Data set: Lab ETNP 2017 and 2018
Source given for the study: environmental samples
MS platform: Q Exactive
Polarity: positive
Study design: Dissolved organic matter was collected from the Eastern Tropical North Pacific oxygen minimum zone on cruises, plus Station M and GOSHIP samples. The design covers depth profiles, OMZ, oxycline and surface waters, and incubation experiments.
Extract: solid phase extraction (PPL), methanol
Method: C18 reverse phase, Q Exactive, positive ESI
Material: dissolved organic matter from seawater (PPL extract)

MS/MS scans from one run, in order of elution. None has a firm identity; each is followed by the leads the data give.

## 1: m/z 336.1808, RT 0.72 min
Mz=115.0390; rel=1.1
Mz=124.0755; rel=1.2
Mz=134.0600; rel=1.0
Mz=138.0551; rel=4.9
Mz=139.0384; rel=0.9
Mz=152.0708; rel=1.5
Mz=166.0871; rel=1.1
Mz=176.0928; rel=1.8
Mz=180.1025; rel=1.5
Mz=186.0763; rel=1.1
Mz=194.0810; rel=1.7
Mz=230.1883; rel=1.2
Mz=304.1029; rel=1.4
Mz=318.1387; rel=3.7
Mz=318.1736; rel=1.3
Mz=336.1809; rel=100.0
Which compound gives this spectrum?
Best ion formula, uncertain: C18H26NO5+.
Assigned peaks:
- 115.0390: C5H7O3+
- 124.0755: C7H10NO+
- 134.0600: C8H8NO+
- 138.0551: C7H8NO2+ (C11H18O3 lost)
- 139.0384: C7H7O3+ (C11H19NO2 lost)
- 152.0708: C8H10NO2+ (C10H16O3 lost)
- 166.0871: C9H12NO2+ (C9H14O3 lost)
- 176.0928: C7H14NO4+ (C11H12O lost)
- 180.1025: C10H14NO2+ (C8H12O3 lost)
- 186.0763: C8H12NO4+ (C10H14O lost)
- 194.0810: C10H12NO3+ (C8H14O2 lost)
- 336.1809: C18H26NO5+ (precursor)

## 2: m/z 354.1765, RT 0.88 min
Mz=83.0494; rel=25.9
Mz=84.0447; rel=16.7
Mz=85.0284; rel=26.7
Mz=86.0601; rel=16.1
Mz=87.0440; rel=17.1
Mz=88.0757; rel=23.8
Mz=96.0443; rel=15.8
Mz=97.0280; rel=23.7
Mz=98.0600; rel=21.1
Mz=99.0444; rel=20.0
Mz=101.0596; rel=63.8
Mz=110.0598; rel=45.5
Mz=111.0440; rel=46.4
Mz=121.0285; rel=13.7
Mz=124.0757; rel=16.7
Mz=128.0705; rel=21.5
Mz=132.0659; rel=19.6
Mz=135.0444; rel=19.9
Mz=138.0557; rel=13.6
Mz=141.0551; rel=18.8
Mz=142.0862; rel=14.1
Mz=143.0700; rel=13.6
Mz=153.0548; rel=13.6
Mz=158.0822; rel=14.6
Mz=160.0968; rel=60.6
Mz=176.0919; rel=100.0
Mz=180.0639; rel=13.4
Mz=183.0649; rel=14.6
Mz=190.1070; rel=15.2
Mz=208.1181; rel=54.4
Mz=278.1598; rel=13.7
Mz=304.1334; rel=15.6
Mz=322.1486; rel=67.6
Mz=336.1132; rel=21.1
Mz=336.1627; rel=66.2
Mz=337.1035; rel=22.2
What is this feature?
Losses from the precursor: C6H10O4 to 208.1181. Fragments with one fitting formula: 160.0968 C7H14NO3+, 153.0548 C8H9O3+, 142.0862 C7H12NO2+, 141.0551 C7H9O3+, 138.0557 C7H8NO2+, 132.0659 C5H10NO3+, 128.0705 C6H10NO2+, 124.0757 C7H10NO+, 111.0440 C6H7O2+, 101.0596 C5H9O2+, 99.0444 C5H7O2+, 98.0600 C5H8NO+, 96.0443 C5H6NO+, 88.0757 C4H10NO+, 87.0440 C4H7O2+, 86.0601 C4H8NO+, 85.0284 C4H5O2+, 84.0447 C4H6NO+, 83.0494 C5H7O+.

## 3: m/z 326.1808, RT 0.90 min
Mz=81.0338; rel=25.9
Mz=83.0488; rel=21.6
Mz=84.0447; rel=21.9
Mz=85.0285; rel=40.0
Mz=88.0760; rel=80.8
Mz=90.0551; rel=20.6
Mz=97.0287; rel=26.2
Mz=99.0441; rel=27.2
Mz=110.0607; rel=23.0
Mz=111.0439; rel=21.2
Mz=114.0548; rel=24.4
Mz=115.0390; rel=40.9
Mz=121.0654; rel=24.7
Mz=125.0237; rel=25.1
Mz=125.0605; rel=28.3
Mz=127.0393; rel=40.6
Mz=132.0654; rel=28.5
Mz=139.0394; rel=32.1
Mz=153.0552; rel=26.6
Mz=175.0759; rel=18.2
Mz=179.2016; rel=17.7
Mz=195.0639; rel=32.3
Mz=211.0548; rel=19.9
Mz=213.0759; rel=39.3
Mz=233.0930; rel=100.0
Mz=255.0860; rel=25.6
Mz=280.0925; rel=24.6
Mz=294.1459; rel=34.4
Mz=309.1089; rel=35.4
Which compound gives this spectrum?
Best ion formula, uncertain: C13H28NO8+. This spectrum alone may not be enough to confirm it.
Assigned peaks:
- 81.0338: C5H5O+
- 83.0488: C5H7O+
- 85.0285: C4H5O2+
- 97.0287: C5H5O2+
- 99.0441: C5H7O2+
- 111.0439: C6H7O2+
- 115.0390: C5H7O3+
- 121.0654: C8H9O+
- 125.0237: C6H5O3+
- 125.0605: C7H9O2+
- 127.0393: C6H7O3+ (C7H21NO5 lost)
- 139.0394: C7H7O3+ (C6H21NO5 lost)
- 153.0552: C8H9O3+ (C5H19NO5 lost)
- 175.0759: C11H11O2+ (C2H17NO6 lost)
- 213.0759: C10H13O5+ (C3H15NO3 lost)

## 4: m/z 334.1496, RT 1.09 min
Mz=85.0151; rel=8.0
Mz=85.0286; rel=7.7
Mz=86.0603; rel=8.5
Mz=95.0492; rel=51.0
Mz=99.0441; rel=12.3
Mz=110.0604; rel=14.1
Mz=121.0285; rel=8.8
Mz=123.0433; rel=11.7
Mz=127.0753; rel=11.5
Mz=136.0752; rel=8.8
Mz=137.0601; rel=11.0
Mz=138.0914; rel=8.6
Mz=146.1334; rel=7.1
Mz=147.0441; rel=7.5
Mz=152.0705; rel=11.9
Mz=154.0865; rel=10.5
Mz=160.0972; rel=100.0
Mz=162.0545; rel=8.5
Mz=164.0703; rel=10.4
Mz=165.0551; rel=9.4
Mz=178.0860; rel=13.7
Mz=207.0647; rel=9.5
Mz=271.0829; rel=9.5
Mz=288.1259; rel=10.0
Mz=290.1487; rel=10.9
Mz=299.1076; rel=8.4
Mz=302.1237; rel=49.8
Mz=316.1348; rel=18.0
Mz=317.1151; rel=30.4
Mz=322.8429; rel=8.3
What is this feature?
Best ion formula, uncertain: C14H24NO8+.
Assigned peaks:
- 85.0286: C4H5O2+
- 86.0603: C4H8NO+
- 95.0492: C6H7O+
- 99.0441: C5H7O2+
- 110.0604: C6H8NO+
- 121.0285: C7H5O2+
- 123.0433: C7H7O2+
- 127.0753: C7H11O2+
- 136.0752: C8H10NO+ (C6H14O7 lost)
- 137.0601: C8H9O2+ (C6H15NO6 lost)
- 138.0914: C8H12NO+ (C6H12O7 lost)
- 147.0441: C9H7O2+ (C5H17NO6 lost)
- 152.0705: C8H10NO2+ (C6H14O6 lost)
- 154.0865: C8H12NO2+ (C6H12O6 lost)
- 160.0972: C7H14NO3+ (C7H10O5 lost)
- 162.0545: C9H8NO2+ (C5H16O6 lost)
- 164.0703: C9H10NO2+ (C5H14O6 lost)
- 165.0551: C9H9O3+ (C5H15NO5 lost)
- 178.0860: C10H12NO2+ (C4H12O6 lost)
- 207.0647: C11H11O4+ (C3H13NO4 lost)
- 302.1237: C13H20NO7+ (CH4O lost)

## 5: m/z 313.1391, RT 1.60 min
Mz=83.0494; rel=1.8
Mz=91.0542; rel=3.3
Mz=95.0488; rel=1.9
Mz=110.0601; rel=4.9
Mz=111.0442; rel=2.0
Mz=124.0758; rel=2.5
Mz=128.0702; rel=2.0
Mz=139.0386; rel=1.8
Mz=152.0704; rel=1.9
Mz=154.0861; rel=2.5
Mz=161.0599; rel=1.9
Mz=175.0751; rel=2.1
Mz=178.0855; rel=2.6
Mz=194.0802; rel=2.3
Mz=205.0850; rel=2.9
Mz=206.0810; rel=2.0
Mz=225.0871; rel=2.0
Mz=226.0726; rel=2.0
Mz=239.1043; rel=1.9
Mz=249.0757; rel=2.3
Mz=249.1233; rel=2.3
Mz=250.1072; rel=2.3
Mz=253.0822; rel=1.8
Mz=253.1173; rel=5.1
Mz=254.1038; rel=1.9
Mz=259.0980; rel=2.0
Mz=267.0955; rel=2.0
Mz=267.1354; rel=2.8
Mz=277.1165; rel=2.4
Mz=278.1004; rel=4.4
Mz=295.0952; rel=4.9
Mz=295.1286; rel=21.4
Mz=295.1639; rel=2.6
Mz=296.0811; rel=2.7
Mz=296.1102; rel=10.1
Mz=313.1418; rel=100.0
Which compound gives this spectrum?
Losses from the precursor: H2O to 295.1286, C2H4O2 to 253.1173, CH2O2 + H2O to 249.1233, C8H13NO5 to 110.0601. Fragments with one fitting formula: 154.0861 C8H12NO2+, 124.0758 C7H10NO+, 111.0442 C6H7O2+, 110.0601 C6H8NO+, 91.0542 C7H7+, 83.0494 C5H7O+.

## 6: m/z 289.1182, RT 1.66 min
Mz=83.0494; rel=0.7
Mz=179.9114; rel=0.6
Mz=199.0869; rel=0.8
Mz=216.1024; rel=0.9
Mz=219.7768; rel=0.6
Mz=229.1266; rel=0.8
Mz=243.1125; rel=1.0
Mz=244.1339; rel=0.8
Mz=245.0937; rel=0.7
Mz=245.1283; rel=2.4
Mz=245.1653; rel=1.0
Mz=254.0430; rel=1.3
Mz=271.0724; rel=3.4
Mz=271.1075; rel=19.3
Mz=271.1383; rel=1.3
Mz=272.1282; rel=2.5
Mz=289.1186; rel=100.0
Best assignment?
Best ion formula, uncertain: C15H17N2O4+. Another ion of the same compound would help confirm this.
Assigned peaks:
- 216.1024: C13H14NO2+ (C2H3NO2 lost)
- 243.1125: C14H15N2O2+ (CH2O2 lost)
- 245.1283: C14H17N2O2+ (CO2 lost)
- 271.1075: C15H15N2O3+ (H2O lost)
- 289.1186: C15H17N2O4+ (precursor)

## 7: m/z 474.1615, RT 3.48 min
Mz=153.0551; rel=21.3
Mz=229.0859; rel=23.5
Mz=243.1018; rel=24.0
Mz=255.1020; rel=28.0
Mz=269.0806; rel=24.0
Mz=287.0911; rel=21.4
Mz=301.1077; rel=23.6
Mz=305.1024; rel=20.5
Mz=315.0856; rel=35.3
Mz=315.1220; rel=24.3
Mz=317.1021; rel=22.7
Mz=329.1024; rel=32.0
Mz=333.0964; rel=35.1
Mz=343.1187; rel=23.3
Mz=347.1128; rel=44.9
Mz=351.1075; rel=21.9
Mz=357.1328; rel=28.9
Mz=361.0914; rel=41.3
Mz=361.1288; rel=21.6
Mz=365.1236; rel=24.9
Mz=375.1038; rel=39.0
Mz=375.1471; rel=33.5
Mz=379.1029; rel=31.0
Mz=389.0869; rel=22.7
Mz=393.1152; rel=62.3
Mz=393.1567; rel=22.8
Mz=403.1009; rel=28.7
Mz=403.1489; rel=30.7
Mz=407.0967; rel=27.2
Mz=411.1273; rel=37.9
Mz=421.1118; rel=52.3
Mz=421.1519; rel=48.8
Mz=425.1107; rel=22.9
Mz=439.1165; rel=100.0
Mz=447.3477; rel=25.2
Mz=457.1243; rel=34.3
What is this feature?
Composition C20H28NO12+; not identified further. A better scan would help confirm this.
Assigned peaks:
- 153.0551: C8H9O3+
- 229.0859: C14H13O3+
- 243.1018: C15H15O3+
- 255.1020: C16H15O3+
- 301.1077: C17H17O5+ (C3H11NO7 lost)
- 305.1024: C16H17O6+ (C4H11NO6 lost)
- 315.0856: C17H15O6+ (C3H13NO6 lost)
- 315.1220: C18H19O5+ (C2H9NO7 lost)
- 317.1021: C17H17O6+ (C3H11NO6 lost)
- 329.1024: C18H17O6+ (C2H11NO6 lost)
- 333.0964: C17H17O7+ (C3H11NO5 lost)
- 343.1187: C19H19O6+ (CH9NO6 lost)
- 347.1128: C18H19O7+ (C2H9NO5 lost)
- 351.1075: C17H19O8+ (C3H9NO4 lost)
- 361.0914: C18H17O8+ (C2H11NO4 lost)
- 361.1288: C19H21O7+ (CH7NO5 lost)
- 365.1236: C18H21O8+ (C2H7NO4 lost)
- 379.1029: C18H19O9+ (C2H9NO3 lost)
- 389.0869: C19H17O9+ (CH11NO3 lost)
- 403.1009: C20H19O9+ (H9NO3 lost)
- 403.1489: C17H25NO10+•
- 407.0967: C19H19O10+ (CH9NO2 lost)
- 411.1273: C19H23O10+ (CH5NO2 lost)
- 421.1118: C20H21O10+ (2 H2O + NH3 lost)

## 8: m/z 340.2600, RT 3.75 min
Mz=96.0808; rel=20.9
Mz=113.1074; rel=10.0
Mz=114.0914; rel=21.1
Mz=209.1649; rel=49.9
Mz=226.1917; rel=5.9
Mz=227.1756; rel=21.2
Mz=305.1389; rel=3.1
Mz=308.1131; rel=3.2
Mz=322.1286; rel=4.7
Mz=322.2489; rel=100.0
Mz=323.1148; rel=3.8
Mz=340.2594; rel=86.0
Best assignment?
Tentatively O=C1CCCCCNC(=O)CCCCCNC(=O)CCCCCN1 (C18H33N3O3, [M+H]+). Likely class: Lactams.
Ranked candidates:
- O=C1CCCCCNC(=O)CCCCCNC(=O)CCCCCN1 as [M+H]+ (69%)
- 6-[6-(6-aminohexanoylamino)hexanoylamino]hexanoic acid, NCCCCCC(=O)NCCCCCC(=O)NCCCCCC(=O)O as [M+H-H2O]+ (3%)
- something else (28%)
Assigned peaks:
- 96.0808: C6H10N+
- 113.1074: C6H13N2+
- 114.0914: C6H12NO+
- 209.1649: C12H21N2O+ (C6H13NO2 lost)
- 226.1917: C12H24N3O+ (C6H10O2 lost)
- 227.1756: C12H23N2O2+ (C6H11NO lost)
- 322.2489: C18H32N3O2+ (H2O lost)
- 340.2594: C18H34N3O3+ (precursor)

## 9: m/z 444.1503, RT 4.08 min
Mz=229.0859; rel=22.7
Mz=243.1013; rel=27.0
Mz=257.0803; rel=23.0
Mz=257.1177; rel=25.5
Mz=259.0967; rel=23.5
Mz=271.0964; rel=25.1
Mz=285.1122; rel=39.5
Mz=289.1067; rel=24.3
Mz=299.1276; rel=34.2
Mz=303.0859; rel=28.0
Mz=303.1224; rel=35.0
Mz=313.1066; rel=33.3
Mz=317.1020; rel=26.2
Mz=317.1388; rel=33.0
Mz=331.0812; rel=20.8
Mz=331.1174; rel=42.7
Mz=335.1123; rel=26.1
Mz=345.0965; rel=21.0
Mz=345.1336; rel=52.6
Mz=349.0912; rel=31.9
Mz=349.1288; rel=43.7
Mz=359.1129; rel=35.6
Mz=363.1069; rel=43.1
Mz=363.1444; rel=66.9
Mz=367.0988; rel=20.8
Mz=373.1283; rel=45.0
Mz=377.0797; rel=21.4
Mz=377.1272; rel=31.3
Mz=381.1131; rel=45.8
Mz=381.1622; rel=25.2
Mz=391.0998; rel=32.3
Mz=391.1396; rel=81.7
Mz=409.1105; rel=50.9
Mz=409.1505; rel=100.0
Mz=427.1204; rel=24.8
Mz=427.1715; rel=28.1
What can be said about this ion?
Ion C19H26NO11+, likely [M+NH4]+ of C19H22O11; structure open.

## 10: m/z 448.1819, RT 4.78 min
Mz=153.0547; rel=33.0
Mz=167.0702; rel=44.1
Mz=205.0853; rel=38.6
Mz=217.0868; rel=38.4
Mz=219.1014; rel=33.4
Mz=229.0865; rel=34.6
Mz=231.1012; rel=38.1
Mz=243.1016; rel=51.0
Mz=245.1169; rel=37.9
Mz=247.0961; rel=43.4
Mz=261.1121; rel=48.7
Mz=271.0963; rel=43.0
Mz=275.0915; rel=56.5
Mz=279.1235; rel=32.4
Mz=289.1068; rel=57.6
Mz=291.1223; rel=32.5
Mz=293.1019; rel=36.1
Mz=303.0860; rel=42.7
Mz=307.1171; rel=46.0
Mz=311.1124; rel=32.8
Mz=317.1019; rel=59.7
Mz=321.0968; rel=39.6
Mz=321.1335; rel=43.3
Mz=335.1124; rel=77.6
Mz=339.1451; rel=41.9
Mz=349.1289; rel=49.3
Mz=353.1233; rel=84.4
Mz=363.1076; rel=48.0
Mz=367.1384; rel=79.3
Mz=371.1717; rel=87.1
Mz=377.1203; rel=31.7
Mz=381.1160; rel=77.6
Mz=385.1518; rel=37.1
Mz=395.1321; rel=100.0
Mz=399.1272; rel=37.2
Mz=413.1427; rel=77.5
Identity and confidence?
Likely metal adduct ion.

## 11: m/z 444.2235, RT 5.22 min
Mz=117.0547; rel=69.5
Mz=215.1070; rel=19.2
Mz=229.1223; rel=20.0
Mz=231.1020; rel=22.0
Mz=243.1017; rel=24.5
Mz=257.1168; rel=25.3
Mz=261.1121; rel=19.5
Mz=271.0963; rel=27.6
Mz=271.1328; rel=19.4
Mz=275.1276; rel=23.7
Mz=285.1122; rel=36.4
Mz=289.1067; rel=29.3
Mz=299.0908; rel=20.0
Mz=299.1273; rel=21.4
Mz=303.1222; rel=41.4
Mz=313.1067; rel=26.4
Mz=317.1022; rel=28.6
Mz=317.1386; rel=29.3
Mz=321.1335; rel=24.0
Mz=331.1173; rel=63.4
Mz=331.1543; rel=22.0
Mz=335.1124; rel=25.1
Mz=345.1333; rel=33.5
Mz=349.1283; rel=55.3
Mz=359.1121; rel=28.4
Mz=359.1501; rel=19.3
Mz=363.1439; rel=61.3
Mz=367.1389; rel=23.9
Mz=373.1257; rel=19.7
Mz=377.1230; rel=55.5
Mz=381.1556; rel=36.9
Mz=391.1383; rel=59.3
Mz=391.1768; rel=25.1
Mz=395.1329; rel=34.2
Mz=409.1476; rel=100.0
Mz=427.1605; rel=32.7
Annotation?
Ion C21H34NO9+, likely [M+NH4]+ of C21H30O9; structure open. Some main peaks are unassigned, so the spectrum may be mixed.

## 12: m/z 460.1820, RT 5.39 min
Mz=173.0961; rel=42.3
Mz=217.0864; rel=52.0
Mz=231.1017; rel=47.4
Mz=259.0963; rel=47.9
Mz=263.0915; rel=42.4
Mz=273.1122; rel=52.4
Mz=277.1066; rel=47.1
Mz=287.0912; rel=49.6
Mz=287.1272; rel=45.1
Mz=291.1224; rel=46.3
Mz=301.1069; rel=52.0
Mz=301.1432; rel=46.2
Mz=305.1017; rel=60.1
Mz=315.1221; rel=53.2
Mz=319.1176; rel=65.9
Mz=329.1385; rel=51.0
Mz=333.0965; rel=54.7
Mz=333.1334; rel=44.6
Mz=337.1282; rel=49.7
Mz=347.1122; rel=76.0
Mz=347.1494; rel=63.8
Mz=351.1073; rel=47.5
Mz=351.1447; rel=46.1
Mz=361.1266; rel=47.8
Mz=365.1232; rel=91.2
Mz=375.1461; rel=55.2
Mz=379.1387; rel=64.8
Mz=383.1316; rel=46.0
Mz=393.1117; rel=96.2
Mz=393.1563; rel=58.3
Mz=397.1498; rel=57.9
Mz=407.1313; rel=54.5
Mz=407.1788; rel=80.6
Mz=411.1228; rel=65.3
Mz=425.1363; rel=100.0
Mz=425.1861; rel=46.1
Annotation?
Composition C20H30NO11+; not identified further.
Assigned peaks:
- 173.0961: C12H13O+
- 217.0864: C13H13O3+
- 231.1017: C14H15O3+
- 263.0915: C14H15O5+ (C6H15NO6 lost)
- 277.1066: C15H17O5+ (C5H13NO6 lost)
- 287.1272: C17H19O4+ (C3H11NO7 lost)
- 291.1224: C16H19O5+ (C4H11NO6 lost)
- 301.1069: C17H17O5+ (C3H13NO6 lost)
- 301.1432: C18H21O4+ (C2H9NO7 lost)
- 315.1221: C18H19O5+ (C2H11NO6 lost)
- 319.1176: C17H19O6+ (C3H11NO5 lost)
- 329.1385: C19H21O5+ (CH9NO6 lost)
- 333.0965: C17H17O7+ (C3H13NO4 lost)
- 333.1334: C18H21O6+ (C2H9NO5 lost)
- 337.1282: C17H21O7+ (C3H9NO4 lost)
- 347.1122: C18H19O7+ (C2H11NO4 lost)
- 347.1494: C19H23O6+ (CH7NO5 lost)
- 351.1073: C17H19O8+ (C3H11NO3 lost)
- 351.1447: C18H23O7+ (C2H7NO4 lost)
- 365.1232: C18H21O8+ (C2H9NO3 lost)
- 379.1387: C19H23O8+ (CH7NO3 lost)
- 397.1498: C19H25O9+ (CH5NO2 lost)
- 407.1788: C17H29NO10+•

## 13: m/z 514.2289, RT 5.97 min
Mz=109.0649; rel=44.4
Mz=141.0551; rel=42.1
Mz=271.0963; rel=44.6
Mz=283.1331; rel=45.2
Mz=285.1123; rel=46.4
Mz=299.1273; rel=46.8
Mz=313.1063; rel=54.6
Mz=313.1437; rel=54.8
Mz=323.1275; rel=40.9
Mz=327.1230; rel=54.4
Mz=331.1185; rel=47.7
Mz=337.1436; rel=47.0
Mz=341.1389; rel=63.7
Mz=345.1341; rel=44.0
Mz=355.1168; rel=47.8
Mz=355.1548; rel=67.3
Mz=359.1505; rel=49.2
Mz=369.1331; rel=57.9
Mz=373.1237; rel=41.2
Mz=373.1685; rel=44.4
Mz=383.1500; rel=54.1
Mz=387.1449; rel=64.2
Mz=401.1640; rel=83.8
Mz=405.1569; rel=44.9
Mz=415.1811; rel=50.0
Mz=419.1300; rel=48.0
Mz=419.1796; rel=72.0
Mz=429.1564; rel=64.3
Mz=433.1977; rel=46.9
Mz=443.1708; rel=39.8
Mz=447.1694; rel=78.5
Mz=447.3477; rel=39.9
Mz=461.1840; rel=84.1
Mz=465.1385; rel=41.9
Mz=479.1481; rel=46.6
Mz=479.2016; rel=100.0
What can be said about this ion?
Best ion formula, uncertain: C24H36NO11+.

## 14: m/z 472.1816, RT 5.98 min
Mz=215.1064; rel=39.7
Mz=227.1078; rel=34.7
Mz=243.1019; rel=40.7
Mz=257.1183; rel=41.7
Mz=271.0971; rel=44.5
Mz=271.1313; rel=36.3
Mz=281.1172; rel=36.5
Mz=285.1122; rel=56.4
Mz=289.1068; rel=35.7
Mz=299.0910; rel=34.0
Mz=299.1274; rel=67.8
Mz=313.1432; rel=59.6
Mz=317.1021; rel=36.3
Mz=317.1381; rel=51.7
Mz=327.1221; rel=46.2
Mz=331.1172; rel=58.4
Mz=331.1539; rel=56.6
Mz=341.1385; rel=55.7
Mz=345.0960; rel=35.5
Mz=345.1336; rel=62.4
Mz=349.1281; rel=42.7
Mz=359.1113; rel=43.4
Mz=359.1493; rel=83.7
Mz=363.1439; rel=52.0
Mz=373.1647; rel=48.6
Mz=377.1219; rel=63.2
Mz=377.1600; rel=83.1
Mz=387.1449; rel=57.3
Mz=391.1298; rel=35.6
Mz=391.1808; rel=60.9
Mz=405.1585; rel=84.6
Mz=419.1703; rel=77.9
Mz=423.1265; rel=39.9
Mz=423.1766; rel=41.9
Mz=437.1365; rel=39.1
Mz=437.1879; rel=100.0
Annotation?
Ion C21H30NO11+, likely [M+NH4]+ of C21H26O11; structure open.
Assigned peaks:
- 215.1064: C14H15O2+
- 243.1019: C15H15O3+
- 257.1183: C16H17O3+
- 281.1172: C18H17O3+ (C3H13NO8 lost)
- 289.1068: C16H17O5+ (C5H13NO6 lost)
- 299.1274: C18H19O4+ (C3H11NO7 lost)
- 313.1432: C19H21O4+ (C2H9NO7 lost)
- 317.1381: C18H21O5+ (C3H9NO6 lost)
- 327.1221: C19H19O5+ (C2H11NO6 lost)
- 331.1172: C18H19O6+ (C3H11NO5 lost)
- 331.1539: C19H23O5+ (C2H7NO6 lost)
- 341.1385: C20H21O5+ (CH9NO6 lost)
- 345.0960: C18H17O7+ (C3H13NO4 lost)
- 345.1336: C19H21O6+ (C2H9NO5 lost)
- 349.1281: C18H21O7+ (C3H9NO4 lost)
- 359.1113: C19H19O7+ (C2H11NO4 lost)
- 359.1493: C20H23O6+ (CH7NO5 lost)
- 363.1439: C19H23O7+ (C2H7NO4 lost)
- 377.1219: C19H21O8+ (C2H9NO3 lost)
- 377.1600: C20H25O7+ (CH5NO4 lost)

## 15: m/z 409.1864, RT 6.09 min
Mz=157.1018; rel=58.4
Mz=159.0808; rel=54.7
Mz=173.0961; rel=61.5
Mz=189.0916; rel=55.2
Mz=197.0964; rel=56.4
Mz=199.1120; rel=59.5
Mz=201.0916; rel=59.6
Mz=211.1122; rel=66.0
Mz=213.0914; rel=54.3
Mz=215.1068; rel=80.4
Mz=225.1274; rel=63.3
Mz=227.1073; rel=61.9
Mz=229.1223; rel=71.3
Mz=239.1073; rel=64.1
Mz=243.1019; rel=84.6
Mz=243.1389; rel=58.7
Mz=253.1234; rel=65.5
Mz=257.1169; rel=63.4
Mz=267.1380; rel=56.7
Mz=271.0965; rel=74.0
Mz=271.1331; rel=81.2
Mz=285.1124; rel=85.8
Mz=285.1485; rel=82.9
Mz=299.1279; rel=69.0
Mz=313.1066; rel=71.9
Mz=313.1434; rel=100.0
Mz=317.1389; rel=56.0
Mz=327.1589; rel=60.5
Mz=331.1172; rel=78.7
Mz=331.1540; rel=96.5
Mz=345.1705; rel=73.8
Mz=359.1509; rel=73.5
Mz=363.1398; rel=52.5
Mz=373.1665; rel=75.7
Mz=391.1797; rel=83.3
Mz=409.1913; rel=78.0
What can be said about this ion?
Ion C21H29O8+, likely [M+H]+ of C21H28O8; structure open. A better scan would help confirm this.
Assigned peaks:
- 157.1018: C12H13+
- 159.0808: C11H11O+
- 173.0961: C12H13O+
- 189.0916: C12H13O2+
- 197.0964: C14H13O+
- 199.1120: C14H15O+
- 201.0916: C13H13O2+
- 211.1122: C15H15O+ (C6H14O7 lost)
- 213.0914: C14H13O2+ (C7H16O6 lost)
- 215.1068: C14H15O2+ (C7H14O6 lost)
- 225.1274: C16H17O+ (C5H12O7 lost)
- 227.1073: C15H15O2+ (C6H14O6 lost)
- 229.1223: C15H17O2+ (C6H12O6 lost)
- 243.1019: C15H15O3+ (C6H14O5 lost)
- 243.1389: C16H19O2+ (C5H10O6 lost)
- 257.1169: C16H17O3+ (C5H12O5 lost)
- 267.1380: C18H19O2+ (C3H10O6 lost)
- 271.1331: C17H19O3+ (C4H10O5 lost)
- 285.1485: C18H21O3+ (C3H8O5 lost)
- 299.1279: C18H19O4+ (C3H10O4 lost)
- 313.1066: C18H17O5+ (C3H12O3 lost)
- 313.1434: C19H21O4+ (C2H8O4 lost)
- 317.1389: C18H21O5+ (C3H8O3 lost)
- 327.1589: C20H23O4+ (CH6O4 lost)
- 331.1172: C18H19O6+ (C3H10O2 lost)
- 331.1540: C19H23O5+ (C2H6O3 lost)
- 345.1705: C20H25O5+ (CH2O2 + H2O lost)

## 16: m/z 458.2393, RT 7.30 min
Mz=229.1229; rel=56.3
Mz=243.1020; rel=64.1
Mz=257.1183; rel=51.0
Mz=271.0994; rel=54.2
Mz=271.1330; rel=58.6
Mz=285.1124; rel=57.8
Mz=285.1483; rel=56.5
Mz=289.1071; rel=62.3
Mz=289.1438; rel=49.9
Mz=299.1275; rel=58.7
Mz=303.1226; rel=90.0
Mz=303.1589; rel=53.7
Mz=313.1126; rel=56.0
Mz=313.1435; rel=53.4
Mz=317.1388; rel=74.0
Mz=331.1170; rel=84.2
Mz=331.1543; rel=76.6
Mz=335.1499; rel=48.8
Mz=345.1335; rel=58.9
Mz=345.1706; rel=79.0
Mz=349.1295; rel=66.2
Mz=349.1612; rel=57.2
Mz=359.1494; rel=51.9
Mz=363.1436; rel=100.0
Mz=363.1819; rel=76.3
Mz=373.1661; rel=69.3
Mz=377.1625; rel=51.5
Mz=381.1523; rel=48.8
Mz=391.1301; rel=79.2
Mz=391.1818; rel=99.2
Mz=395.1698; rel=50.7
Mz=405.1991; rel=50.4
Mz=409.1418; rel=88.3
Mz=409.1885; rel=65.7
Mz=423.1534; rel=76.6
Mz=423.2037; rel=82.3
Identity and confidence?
Composition C22H36NO9+; not identified further.
